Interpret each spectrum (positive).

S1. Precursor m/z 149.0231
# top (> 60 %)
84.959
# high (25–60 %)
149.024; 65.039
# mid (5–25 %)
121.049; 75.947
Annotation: Tentative composition C8H5O3+. Much of the strong signal is not assigned to this ion. Eluted at 0.1 min.

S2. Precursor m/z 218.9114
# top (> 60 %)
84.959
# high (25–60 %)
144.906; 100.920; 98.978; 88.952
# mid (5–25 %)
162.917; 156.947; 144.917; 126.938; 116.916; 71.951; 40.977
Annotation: Likely inorganic or metal-containing ion. Eluted at 0.6 min.

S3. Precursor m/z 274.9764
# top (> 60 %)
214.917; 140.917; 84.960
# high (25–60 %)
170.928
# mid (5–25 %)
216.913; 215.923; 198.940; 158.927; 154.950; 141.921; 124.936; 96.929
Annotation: Likely inorganic or metal-containing ion. Eluted at 0.6 min.

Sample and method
Source given for the study: unidentified soil organisms
Acquired on: TripleTOF 5600
Method: positive mode, TripleTOF 5600
Material: soil
Dataset: Nitrogen deposition soil samples
Keywords: untargeted soil metabolomics
